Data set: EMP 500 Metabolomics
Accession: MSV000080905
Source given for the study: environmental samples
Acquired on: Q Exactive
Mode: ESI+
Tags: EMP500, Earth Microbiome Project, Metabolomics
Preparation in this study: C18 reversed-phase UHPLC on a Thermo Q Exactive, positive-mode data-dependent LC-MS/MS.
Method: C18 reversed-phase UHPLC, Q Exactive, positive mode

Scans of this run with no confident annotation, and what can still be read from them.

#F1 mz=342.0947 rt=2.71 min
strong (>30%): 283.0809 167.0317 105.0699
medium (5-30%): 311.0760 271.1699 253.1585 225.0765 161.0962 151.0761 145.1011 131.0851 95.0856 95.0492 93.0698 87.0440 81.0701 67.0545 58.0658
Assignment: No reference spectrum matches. Formula candidates: C16H17NNaO6+ (88% of fragment height). Small ions: 151.0761 C9H11O2+, 145.1011 C11H13+, 131.0851 C10H11+, 105.0699 C8H9+, 95.0856 C7H11+, 95.0492 C6H7O+, 93.0698 C7H9+, 87.0440 C4H7O2+, 81.0701 C6H9+, 67.0545 C5H7+, 58.0658 C3H8N+.

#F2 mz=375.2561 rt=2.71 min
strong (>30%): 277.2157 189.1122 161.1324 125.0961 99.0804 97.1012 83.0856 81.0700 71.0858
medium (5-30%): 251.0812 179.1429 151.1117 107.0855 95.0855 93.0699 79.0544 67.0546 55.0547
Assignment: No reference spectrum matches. Formula candidates: C20H39O4S+ (93% of fragment height). Small ions: 161.1324 C12H17+, 151.1117 C10H15O+, 125.0961 C8H13O+, 107.0855 C8H11+, 99.0804 C6H11O+, 97.1012 C7H13+, 95.0855 C7H11+, 93.0699 C7H9+, 83.0856 C6H11+, 81.0700 C6H9+, 79.0544 C6H7+, 71.0858 C5H11+, 67.0546 C5H7+, 55.0547 C4H7+.

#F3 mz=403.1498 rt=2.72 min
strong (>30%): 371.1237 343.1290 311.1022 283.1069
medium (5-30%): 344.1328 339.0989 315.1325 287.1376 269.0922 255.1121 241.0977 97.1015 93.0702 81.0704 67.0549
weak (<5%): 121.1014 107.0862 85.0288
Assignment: Ion C20H23N2O7+, likely [M+H]+ of C20H22N2O7; structure open. Estimated probability 0.88.
Assigned peaks: 371.1237 C19H19N2O6+ (loss of CH4O) | 343.1290 C18H19N2O5+ (loss of C2H4O2) | 339.0989 C18H15N2O5+ (loss of C2H8O2) | 315.1325 C17H19N2O4+ (loss of C3H4O3) | 311.1022 C17H15N2O4+ (loss of C3H8O3) | 287.1376 C16H19N2O3+ | 283.1069 C16H15N2O3+ | 269.0922 C15H13N2O3+ | 255.1121 C15H15N2O2+ | 241.0977 C14H13N2O2+ | 121.1014 C9H13+ | 107.0862 C8H11+ | 97.1015 C7H13+ | 93.0702 C7H9+ | 85.0288 C4H5O2+ | 81.0704 C6H9+ | 67.0549 C5H7+

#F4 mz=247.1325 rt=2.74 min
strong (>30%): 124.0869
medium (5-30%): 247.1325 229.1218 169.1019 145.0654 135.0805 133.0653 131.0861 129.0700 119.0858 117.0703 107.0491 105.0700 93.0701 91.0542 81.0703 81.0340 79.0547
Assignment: The ion is C15H19O3+. Estimated probability 1.00.
Assigned peaks: 247.1325 C15H19O3+ precursor | 229.1218 C15H17O2+ (loss of H2O) | 169.1019 C13H13+ (loss of C2H6O3) | 145.0654 C10H9O+ | 135.0805 C9H11O+ | 133.0653 C9H9O+ | 131.0861 C10H11+ | 129.0700 C10H9+ | 119.0858 C9H11+ | 117.0703 C9H9+ | 107.0491 C7H7O+ | 105.0700 C8H9+ | 93.0701 C7H9+ | 91.0542 C7H7+ | 81.0703 C6H9+ | 81.0340 C5H5O+ | 79.0547 C6H7+

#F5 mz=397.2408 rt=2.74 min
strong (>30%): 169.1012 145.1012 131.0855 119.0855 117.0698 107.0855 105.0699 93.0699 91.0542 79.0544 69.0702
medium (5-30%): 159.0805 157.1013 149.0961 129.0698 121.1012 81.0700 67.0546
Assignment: Ion formula probably C18H37O9+. This ion alone may not settle the call. Estimated probability 0.79.
Assigned peaks: 169.1012 C13H13+ | 159.0805 C11H11O+ | 157.1013 C12H13+ | 149.0961 C10H13O+ | 145.1012 C11H13+ | 131.0855 C10H11+ | 129.0698 C10H9+ | 121.1012 C9H13+ | 119.0855 C9H11+ | 117.0698 C9H9+ | 107.0855 C8H11+ | 105.0699 C8H9+ | 93.0699 C7H9+ | 91.0542 C7H7+ | 81.0700 C6H9+ | 79.0544 C6H7+ | 69.0702 C5H9+ | 67.0546 C5H7+

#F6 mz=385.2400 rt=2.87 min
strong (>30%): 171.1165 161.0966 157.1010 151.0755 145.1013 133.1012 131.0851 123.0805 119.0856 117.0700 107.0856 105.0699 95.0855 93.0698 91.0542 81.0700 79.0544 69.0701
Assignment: Ion formula probably C20H34NO6+. The selected precursor is its M+1 isotope peak. Estimated probability 0.68.

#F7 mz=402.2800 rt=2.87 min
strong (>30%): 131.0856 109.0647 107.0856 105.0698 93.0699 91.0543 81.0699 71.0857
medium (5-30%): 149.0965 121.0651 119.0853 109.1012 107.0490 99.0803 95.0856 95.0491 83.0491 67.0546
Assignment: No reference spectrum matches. Formula candidates: C28H36NO+ (100% of fragment height). Small ions: 149.0965 C10H13O+, 131.0856 C10H11+, 121.0651 C8H9O+, 119.0853 C9H11+, 109.1012 C8H13+, 109.0647 C7H9O+, 107.0856 C8H11+, 105.0698 C8H9+, 95.0856 C7H11+, 95.0491 C6H7O+, 93.0699 C7H9+, 91.0543 C7H7+, 83.0491 C5H7O+, 81.0699 C6H9+, 71.0857 C5H11+, 67.0546 C5H7+. Commonly read as 91.0543 (benzyl or tropylium), though other structures fit.

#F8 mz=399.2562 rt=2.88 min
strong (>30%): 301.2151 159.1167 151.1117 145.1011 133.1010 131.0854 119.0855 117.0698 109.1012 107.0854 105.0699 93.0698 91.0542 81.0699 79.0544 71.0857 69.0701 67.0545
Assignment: Ion formula probably C21H36NO6+. The selected precursor is its M+1 isotope peak. Estimated probability 0.54.

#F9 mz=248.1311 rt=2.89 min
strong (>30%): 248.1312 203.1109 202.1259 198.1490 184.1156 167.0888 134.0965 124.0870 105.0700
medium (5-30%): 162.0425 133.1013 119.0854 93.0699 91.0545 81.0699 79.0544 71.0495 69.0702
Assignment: Ion formula probably C11H22NO3S+. Estimated probability 0.51.
Assigned peaks: 248.1312 C11H22NO3S+ precursor | 203.1109 C10H19O2S+ (loss of CH3NO) | 202.1259 C10H20NOS+ (loss of CH2O2) | 198.1490 C11H20NO2+ (loss of H2OS) | 184.1156 C10H18NS+ (loss of CH2O2 + H2O) | 167.0888 C10H15S+ (loss of CH7NO3) | 134.0965 C9H12N+ | 133.1013 C10H13+ | 119.0854 C9H11+ | 105.0700 C8H9+ | 93.0699 C7H9+ | 91.0545 C7H7+ | 81.0699 C6H9+ | 79.0544 C6H7+ | 71.0495 C4H7O+ | 69.0702 C5H9+

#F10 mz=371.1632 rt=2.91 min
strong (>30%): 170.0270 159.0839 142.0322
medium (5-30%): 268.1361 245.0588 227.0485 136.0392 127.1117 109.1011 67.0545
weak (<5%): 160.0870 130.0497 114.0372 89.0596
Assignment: Ion formula probably C17H27N2O5S+. Estimated probability 0.63.
Assigned peaks: 268.1361 C14H22NO2S+ | 245.0588 C9H13N2O4S+ | 227.0485 C9H11N2O3S+ | 170.0270 C7H8NO2S+ | 159.0839 C8H15OS+ | 142.0322 C6H8NOS+ | 136.0392 C7H6NO2+ | 130.0497 C5H8NO3+ | 127.1117 C8H15O+ | 114.0372 C5H8NS+ | 109.1011 C8H13+ | 67.0545 C5H7+

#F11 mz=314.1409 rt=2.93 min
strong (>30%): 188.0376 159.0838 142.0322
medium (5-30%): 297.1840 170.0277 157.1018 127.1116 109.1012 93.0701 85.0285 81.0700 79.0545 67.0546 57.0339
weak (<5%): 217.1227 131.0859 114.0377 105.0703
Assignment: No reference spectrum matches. Formula candidates: C15H24NO4S+ (97% of fragment height). Top candidate: [M+H]+ of C15H23NO4S. If C15H24NO4S+: main product ions: 217.1227 C14H17O2+, 188.0376 C7H10NO3S+, 170.0277 C7H8NO2S+, 159.0838 C8H15OS+, 157.1018 C12H13+, 142.0322 C6H8NOS+, 131.0859 C10H11+, 127.1116 C8H15O+, 114.0377 C5H8NS+, 109.1012 C8H13+, 105.0703 C8H9+, 93.0701 C7H9+, 85.0285 C4H5O2+, 81.0700 C6H9+, 79.0545 C6H7+, 67.0546 C5H7+, 57.0339 C3H5O+.

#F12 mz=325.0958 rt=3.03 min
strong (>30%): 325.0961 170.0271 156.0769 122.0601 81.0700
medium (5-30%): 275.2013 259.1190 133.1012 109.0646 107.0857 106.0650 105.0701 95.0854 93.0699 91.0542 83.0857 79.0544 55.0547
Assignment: Ion C13H17N4O4S+, likely [M+H]+ of C13H16N4O4S; structure open. This scan alone may not settle the call. Estimated probability 0.92.
Possible structures for C13H16N4O4S [M+H]+ (probability): 0.13 CNc1ccc(S(=O)(=O)Nc2cc(OC)nc(OC)n2)cc1 (in silico) | 0.87 not listed
Assigned peaks: 325.0961 C13H17N4O4S+ precursor | 259.1190 C13H15N4O2+ (loss of H2O2S) | 170.0271 C7H8NO2S+ | 156.0769 C6H10N3O2+ | 133.1012 C10H13+ | 122.0601 C7H8NO+ | 109.0646 C7H9O+ | 107.0857 C8H11+ | 106.0650 C7H8N+ | 105.0701 C8H9+ | 95.0854 C7H11+ | 93.0699 C7H9+ | 91.0542 C7H7+ | 83.0857 C6H11+ | 81.0700 C6H9+ | 79.0544 C6H7+ | 55.0547 C4H7+

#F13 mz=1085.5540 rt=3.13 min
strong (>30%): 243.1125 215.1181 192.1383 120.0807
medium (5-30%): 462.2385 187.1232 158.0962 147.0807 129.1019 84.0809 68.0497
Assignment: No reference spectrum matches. No confident formula. Small ions: 158.0962 C11H12N+, 120.0807 C8H10N+, 84.0809 C5H10N+, 68.0497 C4H6N+. Commonly read as 120.0807 (phenylalanine immonium), 84.0809 (lysine or pipecolate immonium), though other structures fit.

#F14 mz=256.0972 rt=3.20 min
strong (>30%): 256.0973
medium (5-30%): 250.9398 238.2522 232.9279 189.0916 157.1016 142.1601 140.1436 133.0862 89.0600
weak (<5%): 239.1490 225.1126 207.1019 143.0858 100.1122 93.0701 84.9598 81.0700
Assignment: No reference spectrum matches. No confident formula. Small ions: 157.1016 C12H13+, 143.0858 C11H11+, 133.0862 C6H13O3+, 100.1122 C6H14N+, 93.0701 C7H9+, 89.0600 C4H9O2+, 81.0700 C6H9+. Commonly read as 133.0862 (polyethylene glycol unit), 89.0600 (polyethylene glycol unit), though other structures fit.

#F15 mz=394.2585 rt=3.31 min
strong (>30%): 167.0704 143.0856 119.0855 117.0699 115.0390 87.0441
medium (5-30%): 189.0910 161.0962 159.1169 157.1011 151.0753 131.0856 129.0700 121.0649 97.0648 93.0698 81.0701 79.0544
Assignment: Tentatively the lipid FA 22:6;O3 (C22H32O5, [M+NH4]+). Estimated probability 0.50.
Assigned peaks: 189.0910 C12H13O2+ | 167.0704 C9H11O3+ | 161.0962 C11H13O+ | 159.1169 C12H15+ | 157.1011 C12H13+ | 151.0753 C9H11O2+ | 143.0856 C11H11+ | 131.0856 C10H11+ | 129.0700 C10H9+ | 121.0649 C8H9O+ | 119.0855 C9H11+ | 117.0699 C9H9+ | 115.0390 C5H7O3+ | 97.0648 C6H9O+ | 93.0698 C7H9+ | 87.0441 C4H7O2+ | 81.0701 C6H9+ | 79.0544 C6H7+
